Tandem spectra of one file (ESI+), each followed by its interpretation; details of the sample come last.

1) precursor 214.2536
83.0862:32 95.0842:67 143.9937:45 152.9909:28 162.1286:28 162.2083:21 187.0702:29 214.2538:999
Tentative composition C14H32N+. Observed at 4.2 min.

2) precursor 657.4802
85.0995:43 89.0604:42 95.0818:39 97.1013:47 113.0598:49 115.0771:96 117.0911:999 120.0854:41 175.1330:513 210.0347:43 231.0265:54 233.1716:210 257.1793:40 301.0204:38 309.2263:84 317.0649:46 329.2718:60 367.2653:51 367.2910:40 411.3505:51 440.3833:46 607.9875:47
[M+H]+ of C33H68O12, probably PPG (11), CC(O)COC(C)COC(C)COC(C)COC(C)COC(C)COC(C)COC(C)COC(C)COC(C)COC(C)CO. Likely class: Organooxygen compounds. Confidence 0.83. Observed at 4.2 min.
Ranked candidates for C33H68O12 [M+H]+: PPG (11), CC(O)COC(C)COC(C)COC(C)COC(C)COC(C)COC(C)COC(C)COC(C)COC(C)COC(C)CO (0.83); none of these (0.17)
Peak formulas, by exact mass: 89.0604 C4H9O2+ (piece *COC(C)CO); 97.1013 C7H13+; 113.0598 C6H9O2+; 117.0911 C6H13O2+; 175.1330 C9H19O3+; 309.2263 C15H33O6+

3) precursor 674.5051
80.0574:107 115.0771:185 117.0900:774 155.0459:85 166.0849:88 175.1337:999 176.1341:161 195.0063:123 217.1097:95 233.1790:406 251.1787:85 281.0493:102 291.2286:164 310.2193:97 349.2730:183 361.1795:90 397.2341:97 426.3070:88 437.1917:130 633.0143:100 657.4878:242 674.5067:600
Tentative composition C33H72NO12+. Another ion of the same compound would help confirm this. Confidence 0.85. Observed at 4.2 min.
Peak formulas, by exact mass: 117.0900 C6H13O2+; 175.1337 C9H19O3+; 251.1787 C19H23+; 349.2730 C22H37O3+; 426.3070 C20H44NO8+; 674.5067 C33H72NO12+ (precursor)

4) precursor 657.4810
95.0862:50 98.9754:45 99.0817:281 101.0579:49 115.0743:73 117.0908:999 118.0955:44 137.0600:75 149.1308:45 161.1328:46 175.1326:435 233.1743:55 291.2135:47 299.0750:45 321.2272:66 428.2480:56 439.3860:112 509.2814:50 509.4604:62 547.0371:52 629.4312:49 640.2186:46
[M+H]+ of C33H68O12, probably PPG (11), CC(O)COC(C)COC(C)COC(C)COC(C)COC(C)COC(C)COC(C)COC(C)COC(C)COC(C)CO. Likely class: Organooxygen compounds. Confidence 0.83. Observed at 4.2 min.
Ranked candidates for C33H68O12 [M+H]+: PPG (11), CC(O)COC(C)COC(C)COC(C)COC(C)COC(C)COC(C)COC(C)COC(C)COC(C)COC(C)CO (0.83); none of these (0.17)
Peak formulas, by exact mass: 95.0862 C7H11+; 115.0743 C6H11O2+; 117.0908 C6H13O2+; 137.0600 C8H9O2+; 161.1328 C12H17+; 175.1326 C9H19O3+; 233.1743 C12H25O4+; 321.2272 C16H33O6+ (piece *COC(C)COC(C)COC(C)COC(C)COC(C)CO)

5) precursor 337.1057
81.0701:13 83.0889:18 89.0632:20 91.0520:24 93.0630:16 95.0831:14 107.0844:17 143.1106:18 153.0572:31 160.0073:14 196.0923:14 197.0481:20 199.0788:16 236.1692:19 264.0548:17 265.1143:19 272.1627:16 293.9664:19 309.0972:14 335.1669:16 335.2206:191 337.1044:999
Tentative composition C18H18NaO5+. Another ion of the same compound would help confirm this. Observed at 4.3 min.

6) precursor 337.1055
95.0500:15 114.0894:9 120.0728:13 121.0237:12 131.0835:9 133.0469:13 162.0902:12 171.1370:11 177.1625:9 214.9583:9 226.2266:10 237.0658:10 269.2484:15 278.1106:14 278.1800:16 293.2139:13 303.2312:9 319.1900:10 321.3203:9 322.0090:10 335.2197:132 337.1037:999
Tentative composition C18H18NaO5+. Another ion of the same compound would help confirm this. Observed at 4.3 min.

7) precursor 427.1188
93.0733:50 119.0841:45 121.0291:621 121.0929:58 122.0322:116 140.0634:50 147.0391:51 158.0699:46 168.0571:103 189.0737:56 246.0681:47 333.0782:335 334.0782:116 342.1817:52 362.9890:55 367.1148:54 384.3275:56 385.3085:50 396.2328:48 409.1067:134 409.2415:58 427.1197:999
Mass differences fit H2O to 409.1067. Observed at 4.3 min.

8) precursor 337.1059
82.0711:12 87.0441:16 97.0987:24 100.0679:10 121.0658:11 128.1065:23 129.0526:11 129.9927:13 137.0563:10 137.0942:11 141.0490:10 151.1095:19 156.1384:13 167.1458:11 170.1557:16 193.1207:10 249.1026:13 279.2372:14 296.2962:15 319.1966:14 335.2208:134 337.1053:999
Tentative composition C18H18NaO5+. Another ion of the same compound would help confirm this. Observed at 4.3 min.

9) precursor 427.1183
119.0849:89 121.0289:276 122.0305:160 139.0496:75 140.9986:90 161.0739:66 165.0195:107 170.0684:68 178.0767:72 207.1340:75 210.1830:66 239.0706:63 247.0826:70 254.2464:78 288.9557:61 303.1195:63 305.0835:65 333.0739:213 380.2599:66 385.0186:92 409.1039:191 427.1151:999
By mass alone: 139.0496 C6H7N2O2+, 119.0849 C9H11+. Observed at 4.3 min.

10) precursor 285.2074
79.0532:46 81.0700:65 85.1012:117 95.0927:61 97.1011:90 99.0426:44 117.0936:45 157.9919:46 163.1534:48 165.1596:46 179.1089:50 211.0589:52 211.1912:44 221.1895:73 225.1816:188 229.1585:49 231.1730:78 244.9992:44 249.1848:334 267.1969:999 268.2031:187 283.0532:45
Tentative composition C16H29O4+. Confidence 0.84. Observed at 4.3 min.
Peak formulas, by exact mass: 79.0532 C6H7+; 81.0700 C6H9+; 85.1012 C6H13+; 97.1011 C7H13+; 221.1895 C15H25O+ (loss of CH2O2 + H2O); 231.1730 C16H23O+ (loss of 3 H2O); 249.1848 C16H25O2+ (loss of 2 H2O); 267.1969 C16H27O3+ (loss of H2O)

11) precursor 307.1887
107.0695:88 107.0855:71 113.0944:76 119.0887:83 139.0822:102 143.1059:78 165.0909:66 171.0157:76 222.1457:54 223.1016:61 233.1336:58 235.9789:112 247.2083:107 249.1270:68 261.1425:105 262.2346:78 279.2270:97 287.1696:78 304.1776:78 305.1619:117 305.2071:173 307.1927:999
By mass alone: 107.0855 C8H11+, 107.0695 C4H11O3+. Observed at 4.3 min.

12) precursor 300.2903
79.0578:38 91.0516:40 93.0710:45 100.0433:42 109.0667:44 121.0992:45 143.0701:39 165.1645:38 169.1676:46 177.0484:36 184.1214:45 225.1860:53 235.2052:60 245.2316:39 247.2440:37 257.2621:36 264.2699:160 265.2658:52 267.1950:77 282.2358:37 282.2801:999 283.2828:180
Likely formula C18H37NO2 ([M+H]+, ion C18H38NO2+). Confidence 0.78. Observed at 4.3 min.
Peak formulas, by exact mass: 264.2699 C18H34N+ (loss of 2 H2O); 282.2801 C18H36NO+ (loss of H2O)

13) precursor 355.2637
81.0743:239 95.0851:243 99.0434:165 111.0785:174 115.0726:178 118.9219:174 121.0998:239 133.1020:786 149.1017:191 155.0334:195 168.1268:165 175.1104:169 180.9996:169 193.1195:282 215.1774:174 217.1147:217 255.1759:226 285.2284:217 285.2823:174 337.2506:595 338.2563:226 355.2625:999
Ion formula C24H35O2+; adduct and structure open. Some main peaks are unassigned, so the spectrum may be mixed. Observed at 4.4 min.

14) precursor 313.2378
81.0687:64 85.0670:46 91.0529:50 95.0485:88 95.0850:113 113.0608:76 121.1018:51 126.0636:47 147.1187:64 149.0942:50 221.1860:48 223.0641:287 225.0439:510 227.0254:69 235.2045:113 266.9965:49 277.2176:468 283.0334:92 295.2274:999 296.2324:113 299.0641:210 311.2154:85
Likely formula C18H32O4 ([M+H]+, ion C18H33O4+). Confidence 0.82. Observed at 4.4 min.
Peak formulas, by exact mass: 95.0485 C6H7O+; 95.0850 C7H11+; 121.1018 C9H13+; 235.2045 C16H27O+ (loss of C2H6O3); 277.2176 C18H29O2+ (loss of 2 H2O); 295.2274 C18H31O3+ (loss of H2O)

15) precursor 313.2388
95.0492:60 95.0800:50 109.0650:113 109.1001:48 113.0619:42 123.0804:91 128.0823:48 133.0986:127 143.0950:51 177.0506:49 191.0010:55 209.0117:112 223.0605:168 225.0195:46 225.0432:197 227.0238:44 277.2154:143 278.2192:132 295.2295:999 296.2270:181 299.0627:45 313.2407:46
Ion formula C18H33O4+; adduct and structure open. A better scan would help confirm this. Observed at 4.4 min.

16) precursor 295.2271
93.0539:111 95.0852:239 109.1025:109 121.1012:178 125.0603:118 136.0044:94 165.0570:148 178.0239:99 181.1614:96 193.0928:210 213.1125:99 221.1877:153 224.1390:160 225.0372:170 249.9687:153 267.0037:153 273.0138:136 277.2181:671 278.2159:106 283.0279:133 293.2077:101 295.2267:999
Ion formula C18H31O3+; adduct and structure open. Observed at 4.4 min.

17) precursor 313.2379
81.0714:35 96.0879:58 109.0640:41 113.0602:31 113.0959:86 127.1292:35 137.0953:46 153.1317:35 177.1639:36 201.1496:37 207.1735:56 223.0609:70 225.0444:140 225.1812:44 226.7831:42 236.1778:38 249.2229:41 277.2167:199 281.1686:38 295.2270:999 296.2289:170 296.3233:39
Likely formula C18H32O4 ([M+H]+, ion C18H33O4+). Confidence 0.84. Observed at 4.4 min.
Peak formulas, by exact mass: 109.0640 C7H9O+; 113.0959 C7H13O+; 137.0953 C9H13O+; 207.1735 C14H23O+; 277.2167 C18H29O2+ (loss of 2 H2O); 295.2270 C18H31O3+ (loss of H2O)

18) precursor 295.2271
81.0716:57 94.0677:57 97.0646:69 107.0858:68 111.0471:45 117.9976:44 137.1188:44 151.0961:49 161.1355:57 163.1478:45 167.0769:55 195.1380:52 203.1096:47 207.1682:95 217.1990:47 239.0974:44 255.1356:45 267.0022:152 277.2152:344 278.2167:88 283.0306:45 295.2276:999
Ion formula C18H31O3+; adduct and structure open. Observed at 4.4 min.

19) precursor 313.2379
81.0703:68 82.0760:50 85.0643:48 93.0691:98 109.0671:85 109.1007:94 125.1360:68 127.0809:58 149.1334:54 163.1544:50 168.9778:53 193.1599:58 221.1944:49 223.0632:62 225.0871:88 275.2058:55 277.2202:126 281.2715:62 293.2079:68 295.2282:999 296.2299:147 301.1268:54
Likely formula C18H32O4 ([M+H]+, ion C18H33O4+). Confidence 0.81. Observed at 4.4 min.
Peak formulas, by exact mass: 81.0703 C6H9+; 85.0643 C5H9O+; 93.0691 C7H9+; 109.1007 C8H13+; 149.1334 C11H17+; 193.1599 C13H21O+; 295.2282 C18H31O3+ (loss of H2O)

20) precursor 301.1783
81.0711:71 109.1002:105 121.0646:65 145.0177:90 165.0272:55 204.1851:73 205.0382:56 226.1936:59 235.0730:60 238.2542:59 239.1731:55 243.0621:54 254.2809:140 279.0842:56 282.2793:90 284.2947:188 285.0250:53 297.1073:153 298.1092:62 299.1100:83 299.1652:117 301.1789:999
Tentative composition C17H26NaO3+. Another ion of the same compound would help confirm this. Observed at 4.4 min.

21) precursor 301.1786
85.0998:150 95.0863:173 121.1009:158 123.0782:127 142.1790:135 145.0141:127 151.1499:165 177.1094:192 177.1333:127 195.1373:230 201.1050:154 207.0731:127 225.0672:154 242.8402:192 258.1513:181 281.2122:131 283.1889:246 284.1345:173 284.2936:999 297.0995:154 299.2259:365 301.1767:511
Tentative composition C17H26NaO3+. Another ion of the same compound would help confirm this. Some main peaks are unassigned, so the spectrum may be mixed. Observed at 4.5 min.

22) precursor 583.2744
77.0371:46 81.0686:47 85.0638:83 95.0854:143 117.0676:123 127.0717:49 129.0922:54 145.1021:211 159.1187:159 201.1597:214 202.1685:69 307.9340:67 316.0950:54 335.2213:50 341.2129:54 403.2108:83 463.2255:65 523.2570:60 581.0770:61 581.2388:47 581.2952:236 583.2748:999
Tentative composition C27H44NaO12+. A better scan would help confirm this. Observed at 4.5 min.

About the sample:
Mass spectrometer: maXis
Run type: blank
Method: RP C18 LC-MS/MS positive, maXis qTOF
Title: AMG 500 antibiotics 09222016
